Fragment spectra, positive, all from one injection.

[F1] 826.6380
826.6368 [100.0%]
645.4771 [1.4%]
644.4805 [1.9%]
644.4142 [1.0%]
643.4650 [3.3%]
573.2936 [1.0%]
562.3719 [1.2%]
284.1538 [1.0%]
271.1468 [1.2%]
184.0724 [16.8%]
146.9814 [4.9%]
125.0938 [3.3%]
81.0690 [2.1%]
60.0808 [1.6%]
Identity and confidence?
By mass alone: 81.0690 C6H9+, 60.0808 C3H10N+. No formula scored well. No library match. Eluted at 718 s.

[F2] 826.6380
826.6371 [100.0%] C45H89NNaO10+ precursor
666.5743 [5.2%]
664.5787 [5.6%]
646.5693 [12.3%]
502.3331 [30.8%] C24H49NNaO8+
488.3292 [10.4%]
307.2575 [4.9%]
219.0615 [7.1%]
203.0519 [21.6%] C6H12NaO6+
184.0710 [8.1%]
86.0967 [30.1%] C5H12N+
84.0187 [10.9%]
81.0686 [5.8%]
67.0530 [7.1%]
What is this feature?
Tentatively the lipid HexCer 39:0;O4 (C45H89NO10, [M+Na]+). Eluted at 719 s.

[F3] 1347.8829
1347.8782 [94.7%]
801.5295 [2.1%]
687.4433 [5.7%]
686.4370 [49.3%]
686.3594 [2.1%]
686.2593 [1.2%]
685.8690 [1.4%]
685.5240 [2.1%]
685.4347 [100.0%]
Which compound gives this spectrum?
Composition C84H126NaO8P2+; not identified further. Another ion of the same compound would help confirm this. Some main peaks are unassigned, so the spectrum may be mixed. Eluted at 717 s.

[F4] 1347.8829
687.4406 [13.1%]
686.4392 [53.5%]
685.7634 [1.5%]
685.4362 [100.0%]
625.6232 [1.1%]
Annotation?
Composition C84H126NaO8P2+; not identified further. Another ion of the same compound would help confirm this. Some main peaks are unassigned, so the spectrum may be mixed. Eluted at 717 s.

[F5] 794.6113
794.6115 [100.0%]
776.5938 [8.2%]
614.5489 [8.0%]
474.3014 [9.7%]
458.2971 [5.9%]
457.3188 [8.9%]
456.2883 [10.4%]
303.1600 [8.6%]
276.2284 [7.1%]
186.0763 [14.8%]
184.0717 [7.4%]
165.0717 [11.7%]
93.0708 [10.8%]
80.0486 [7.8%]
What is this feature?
Neutral losses: C6H12O6 to 614.5489. By mass alone: 80.0486 C5H6N+. No formula scored well. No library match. Eluted at 718 s.

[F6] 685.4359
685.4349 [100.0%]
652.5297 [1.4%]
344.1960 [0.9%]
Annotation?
Composition C42H63NaO4P+; not identified further. Another ion of the same compound would help confirm this. Eluted at 718 s.

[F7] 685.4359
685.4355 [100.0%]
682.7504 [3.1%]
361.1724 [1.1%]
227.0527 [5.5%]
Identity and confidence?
Composition C42H63NaO4P+; not identified further. Another ion of the same compound would help confirm this. Eluted at 719 s.

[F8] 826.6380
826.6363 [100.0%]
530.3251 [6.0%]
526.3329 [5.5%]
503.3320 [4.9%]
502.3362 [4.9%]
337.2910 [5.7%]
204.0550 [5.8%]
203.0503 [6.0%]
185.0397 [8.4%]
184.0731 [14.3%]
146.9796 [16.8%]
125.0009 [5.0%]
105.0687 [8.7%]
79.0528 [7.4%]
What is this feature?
No formula scored well. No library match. Eluted at 718 s.

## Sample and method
Source: Tunicata
MS platform: 6545 Q-TOF LC/MS
Preparation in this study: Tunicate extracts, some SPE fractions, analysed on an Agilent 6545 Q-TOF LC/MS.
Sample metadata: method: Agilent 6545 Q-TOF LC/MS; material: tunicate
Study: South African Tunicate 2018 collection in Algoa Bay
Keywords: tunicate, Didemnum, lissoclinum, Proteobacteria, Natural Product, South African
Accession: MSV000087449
